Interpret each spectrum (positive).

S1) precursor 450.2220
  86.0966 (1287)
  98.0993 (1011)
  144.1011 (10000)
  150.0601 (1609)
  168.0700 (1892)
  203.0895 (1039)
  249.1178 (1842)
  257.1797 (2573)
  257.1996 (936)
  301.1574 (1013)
Fragments with one fitting formula: 86.0966 C5H12N+. No confident formula. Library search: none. Eluted at 842 s.

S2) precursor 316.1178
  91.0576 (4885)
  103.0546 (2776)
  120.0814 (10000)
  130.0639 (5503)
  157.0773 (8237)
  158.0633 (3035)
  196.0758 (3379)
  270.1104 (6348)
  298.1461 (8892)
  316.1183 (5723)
Ion formula probably C17H18NO5+. Eluted at 825 s.

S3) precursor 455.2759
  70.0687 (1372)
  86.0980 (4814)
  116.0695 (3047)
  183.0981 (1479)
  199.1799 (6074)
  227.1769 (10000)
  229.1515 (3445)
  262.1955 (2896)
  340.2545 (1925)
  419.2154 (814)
Ion formula probably C22H37N4O6+. What was isolated is the M+2 isotope of that ion. (p = 0.72). Eluted at 828 s.

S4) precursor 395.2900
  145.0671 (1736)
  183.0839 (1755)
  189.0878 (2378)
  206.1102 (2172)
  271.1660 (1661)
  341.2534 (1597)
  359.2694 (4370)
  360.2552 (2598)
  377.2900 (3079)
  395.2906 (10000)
Ion formula probably C22H39N2O4+. A better scan would help confirm this. Eluted at 829 s.

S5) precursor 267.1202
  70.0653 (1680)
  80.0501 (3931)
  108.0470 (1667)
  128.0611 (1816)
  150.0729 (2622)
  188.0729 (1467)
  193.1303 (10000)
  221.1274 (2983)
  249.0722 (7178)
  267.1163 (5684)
Fragments with one fitting formula: 70.0653 C4H8N+. No confident formula. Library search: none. Eluted at 826 s.

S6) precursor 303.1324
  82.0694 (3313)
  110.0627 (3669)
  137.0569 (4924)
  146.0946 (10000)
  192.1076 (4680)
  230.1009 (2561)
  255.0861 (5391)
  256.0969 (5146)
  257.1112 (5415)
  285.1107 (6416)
No confident formula. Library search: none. Eluted at 830 s.

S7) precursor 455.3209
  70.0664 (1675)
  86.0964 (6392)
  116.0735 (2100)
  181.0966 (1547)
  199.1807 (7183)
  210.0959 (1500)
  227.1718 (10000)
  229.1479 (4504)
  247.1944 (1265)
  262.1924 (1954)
Ion C23H43N4O5+, likely [M+H]+ of C23H42N4O5; structure open. (p = 0.90). Eluted at 827 s.
Peaks:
86.0964 = C5H12N+
181.0966 = C9H13N2O2+
199.1807 = C11H23N2O+
229.1479 = C15H19NO+•
247.1944 = C16H25NO+•
262.1924 = C15H24N3O+

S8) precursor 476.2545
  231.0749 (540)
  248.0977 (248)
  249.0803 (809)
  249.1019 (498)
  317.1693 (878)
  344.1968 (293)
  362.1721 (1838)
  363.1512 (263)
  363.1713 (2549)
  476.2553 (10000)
Ion C22H36N4NaO6+, likely [M+Na]+ of C22H36N4O6; structure open. What was isolated is the M+1 isotope of that ion. (p = 0.86). Eluted at 827 s.

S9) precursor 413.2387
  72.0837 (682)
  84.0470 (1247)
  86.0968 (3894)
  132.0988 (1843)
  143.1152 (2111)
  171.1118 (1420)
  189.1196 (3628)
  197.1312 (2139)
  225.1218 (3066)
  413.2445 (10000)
Fragments with one fitting formula: 86.0968 C5H12N+. No confident formula. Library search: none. Eluted at 842 s.

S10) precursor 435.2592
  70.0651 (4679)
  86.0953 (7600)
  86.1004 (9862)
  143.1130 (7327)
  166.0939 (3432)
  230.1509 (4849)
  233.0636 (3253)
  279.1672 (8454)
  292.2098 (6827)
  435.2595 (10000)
The ion is C22H35N4O5+. A better scan would help confirm this. Eluted at 823 s.

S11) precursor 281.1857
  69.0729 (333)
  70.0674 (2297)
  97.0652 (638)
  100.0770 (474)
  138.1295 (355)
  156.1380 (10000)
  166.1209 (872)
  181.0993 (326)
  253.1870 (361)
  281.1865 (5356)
Candidate ion formulas, none certain: C15H25N2O3+ 0.61. If right, neutral C15H24N2O3, [M+H]+. If C15H25N2O3+: assigned ions: 156.1380 C9H18NO+, 100.0770 C5H10NO+, 97.0652 C6H9O+. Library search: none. Eluted at 836 s.

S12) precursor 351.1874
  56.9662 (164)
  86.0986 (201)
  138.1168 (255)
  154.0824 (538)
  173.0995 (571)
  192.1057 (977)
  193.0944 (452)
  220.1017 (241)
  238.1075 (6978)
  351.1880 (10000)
Ion C16H28N2NaO5+, likely [M+Na]+ of C16H28N2O5; structure open. This ion alone may not settle the call. (p = 0.71). Eluted at 838 s.
Peaks:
193.0944 = C8H14N2NaO2+
238.1075 = C12H16NO4+
351.1880 = C16H28N2NaO5+ (precursor)

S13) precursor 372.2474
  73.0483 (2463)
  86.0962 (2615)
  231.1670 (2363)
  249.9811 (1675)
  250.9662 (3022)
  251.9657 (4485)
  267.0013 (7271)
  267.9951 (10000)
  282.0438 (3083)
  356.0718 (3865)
Ion formula probably C18H34N3O5+. A better scan would help confirm this. Much of the strong signal is not assigned to this ion. Eluted at 827 s.

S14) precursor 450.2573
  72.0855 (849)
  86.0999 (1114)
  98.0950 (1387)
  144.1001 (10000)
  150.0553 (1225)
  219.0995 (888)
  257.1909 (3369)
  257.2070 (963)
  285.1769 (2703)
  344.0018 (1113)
Ion formula probably C21H37N3NaO6+. This ion alone may not settle the call. Eluted at 843 s.

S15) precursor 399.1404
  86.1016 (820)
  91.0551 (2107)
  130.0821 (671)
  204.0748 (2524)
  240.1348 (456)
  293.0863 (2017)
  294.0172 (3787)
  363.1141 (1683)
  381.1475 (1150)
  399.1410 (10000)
Ion formula probably C20H24NaO7+. This ion alone may not settle the call. Eluted at 839 s.

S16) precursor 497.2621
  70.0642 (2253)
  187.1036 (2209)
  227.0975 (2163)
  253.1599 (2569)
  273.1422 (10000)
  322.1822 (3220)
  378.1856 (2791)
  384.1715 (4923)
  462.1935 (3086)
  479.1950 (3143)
Fragments with one fitting formula: 70.0642 C4H8N+. No confident formula. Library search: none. Eluted at 833 s.

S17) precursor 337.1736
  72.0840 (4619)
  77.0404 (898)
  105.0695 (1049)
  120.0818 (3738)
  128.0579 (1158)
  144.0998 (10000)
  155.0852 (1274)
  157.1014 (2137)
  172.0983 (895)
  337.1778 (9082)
Ion C17H25N2O5+, likely [M+H]+ of C17H24N2O5; structure open. Eluted at 831 s.

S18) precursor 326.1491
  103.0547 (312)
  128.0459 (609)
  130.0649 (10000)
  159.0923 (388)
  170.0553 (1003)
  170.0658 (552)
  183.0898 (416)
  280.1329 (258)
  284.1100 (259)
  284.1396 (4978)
Ion C18H20N3O3+, likely [M+H]+ of C18H19N3O3; structure open. (p = 0.81). Eluted at 826 s.
Peaks:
128.0459 = C4H6N3O2+
130.0649 = C9H8N+
170.0553 = C6H8N3O3+
284.1396 = C16H18N3O2+ (C2H2O lost)

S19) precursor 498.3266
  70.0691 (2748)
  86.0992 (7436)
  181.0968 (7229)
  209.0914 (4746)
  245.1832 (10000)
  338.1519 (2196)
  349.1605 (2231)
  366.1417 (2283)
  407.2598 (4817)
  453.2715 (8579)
Mass differences fit C2H7N to 453.2715. No confident formula. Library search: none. Eluted at 827 s.

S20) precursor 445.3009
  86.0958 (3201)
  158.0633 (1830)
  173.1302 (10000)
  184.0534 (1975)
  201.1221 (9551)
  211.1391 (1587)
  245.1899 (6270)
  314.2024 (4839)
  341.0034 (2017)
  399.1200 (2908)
The ion is C21H41N4O6+. A better scan would help confirm this. Eluted at 832 s.

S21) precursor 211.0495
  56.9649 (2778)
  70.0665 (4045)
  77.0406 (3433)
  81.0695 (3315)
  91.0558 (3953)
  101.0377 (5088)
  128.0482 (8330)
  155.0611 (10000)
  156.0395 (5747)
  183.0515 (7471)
The ion is C12H7N2O2+. This ion alone may not settle the call. Much of the strong signal is not assigned to this ion. Eluted at 831 s.

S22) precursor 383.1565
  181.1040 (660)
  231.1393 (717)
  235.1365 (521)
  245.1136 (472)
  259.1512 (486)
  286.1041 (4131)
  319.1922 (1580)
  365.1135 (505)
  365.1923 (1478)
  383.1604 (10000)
Ion C19H24N2NaO5+, likely [M+Na]+ of C19H24N2O5; structure open. Likely class: Carboxylic acids and derivatives. This ion alone may not settle the call. (p = 0.89). Eluted at 832 s.
Peaks:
231.1393 = C15H19O2+
235.1365 = C17H17N+•
286.1041 = C14H17NNaO4+ (C5H7NO lost)
383.1604 = C19H24N2NaO5+ (precursor)

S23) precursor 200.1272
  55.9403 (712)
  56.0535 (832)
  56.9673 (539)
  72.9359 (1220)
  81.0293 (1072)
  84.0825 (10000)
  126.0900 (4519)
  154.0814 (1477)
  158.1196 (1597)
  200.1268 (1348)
Ion formula probably C10H18NO3+. The call may need more than this one scan. Much of the strong signal is not assigned to this ion. Eluted at 835 s.

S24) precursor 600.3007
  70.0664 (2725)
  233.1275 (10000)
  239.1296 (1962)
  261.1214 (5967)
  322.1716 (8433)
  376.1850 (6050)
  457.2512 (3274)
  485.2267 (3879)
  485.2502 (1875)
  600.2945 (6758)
No confident formula. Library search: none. Eluted at 832 s.

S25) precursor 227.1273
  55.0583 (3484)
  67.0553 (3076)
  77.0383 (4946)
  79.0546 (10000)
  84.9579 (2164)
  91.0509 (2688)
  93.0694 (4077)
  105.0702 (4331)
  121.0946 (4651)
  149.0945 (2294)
Ion formula probably C12H19O4+. Much of the strong signal is not assigned to this ion. Eluted at 824 s.

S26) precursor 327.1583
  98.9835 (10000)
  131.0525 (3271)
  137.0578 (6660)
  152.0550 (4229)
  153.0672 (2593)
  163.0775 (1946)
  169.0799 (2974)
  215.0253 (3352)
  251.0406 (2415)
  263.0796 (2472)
The ion is C20H23O4+. A better scan would help confirm this. Much of the strong signal is not assigned to this ion. Eluted at 830 s.

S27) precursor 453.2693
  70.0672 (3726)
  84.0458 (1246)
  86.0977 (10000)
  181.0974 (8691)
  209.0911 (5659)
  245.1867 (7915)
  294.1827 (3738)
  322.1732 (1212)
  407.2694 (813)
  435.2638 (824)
Ion C22H37N4O6+, likely [M+H]+ of C22H36N4O6; structure open. (p = 0.87). Eluted at 826 s.
Peaks:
181.0974 = C9H13N2O2+
209.0911 = C10H13N2O3+
245.1867 = C12H25N2O3+
294.1827 = C15H24N3O3+
435.2638 = C22H35N4O5+ (H2O lost)

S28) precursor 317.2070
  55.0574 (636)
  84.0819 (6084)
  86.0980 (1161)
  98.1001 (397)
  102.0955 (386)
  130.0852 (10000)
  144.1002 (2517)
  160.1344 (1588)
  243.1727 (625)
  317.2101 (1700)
Fragments with one fitting formula: 160.1344 C8H18NO2+, 84.0819 C5H10N+. No confident formula. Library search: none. Eluted at 834 s.

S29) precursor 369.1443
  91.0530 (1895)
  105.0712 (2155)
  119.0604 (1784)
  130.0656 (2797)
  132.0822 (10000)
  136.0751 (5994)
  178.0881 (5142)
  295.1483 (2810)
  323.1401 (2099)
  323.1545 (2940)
Ion formula probably C20H21N2O5+. A better scan would help confirm this. Eluted at 842 s.

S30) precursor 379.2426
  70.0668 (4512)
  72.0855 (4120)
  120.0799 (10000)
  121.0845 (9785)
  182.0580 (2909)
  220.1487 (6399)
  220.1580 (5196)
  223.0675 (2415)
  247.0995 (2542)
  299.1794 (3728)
Ion C20H32N3O4+, likely [M+H]+ of C20H31N3O4; structure open. What was isolated is the M+1 isotope of that ion. (p = 0.76). Eluted at 825 s.

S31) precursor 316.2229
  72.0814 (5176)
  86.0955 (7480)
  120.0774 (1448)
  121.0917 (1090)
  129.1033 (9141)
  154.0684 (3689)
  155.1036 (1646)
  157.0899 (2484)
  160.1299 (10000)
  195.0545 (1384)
Ion C15H30N3O4+, likely [M+H]+ of C15H29N3O4; structure open. (p = 0.92). Eluted at 842 s.
Peaks:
72.0814 = C4H10N+
86.0955 = C5H12N+
120.0774 = C3H10N3O2+
129.1033 = C6H13N2O+
157.0899 = C11H11N+•

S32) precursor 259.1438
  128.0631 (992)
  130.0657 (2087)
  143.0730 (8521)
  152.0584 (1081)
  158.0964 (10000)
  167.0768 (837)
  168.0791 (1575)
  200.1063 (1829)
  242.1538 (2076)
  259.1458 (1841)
Candidate ion formulas, none certain: C15H19N2O2+ 0.80. If right, neutral C15H18N2O2, [M+H]+. If C15H19N2O2+: fragments: 200.1063 C13H14NO+, 158.0964 C11H12N+, 130.0657 C9H8N+. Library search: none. Eluted at 827 s.

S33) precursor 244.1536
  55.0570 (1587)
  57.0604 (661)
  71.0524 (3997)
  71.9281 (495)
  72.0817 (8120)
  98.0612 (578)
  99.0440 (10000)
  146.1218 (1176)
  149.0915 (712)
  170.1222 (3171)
Ion formula probably C12H22NO4+. This ion alone may not settle the call. (p = 0.77). Eluted at 840 s.
Peaks:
99.0440 = C5H7O2+

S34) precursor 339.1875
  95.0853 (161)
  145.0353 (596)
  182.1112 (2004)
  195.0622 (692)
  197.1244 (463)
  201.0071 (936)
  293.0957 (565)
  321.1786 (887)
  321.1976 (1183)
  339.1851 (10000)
Mass differences fit H2O to 321.1786. Fragments with one fitting formula: 95.0853 C7H11+. No confident formula. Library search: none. Eluted at 834 s.

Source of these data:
Source given for the study: vinegar
MS platform: Agilent 5977B,  TripleTOF5600
Material: commercial vinegar
Study: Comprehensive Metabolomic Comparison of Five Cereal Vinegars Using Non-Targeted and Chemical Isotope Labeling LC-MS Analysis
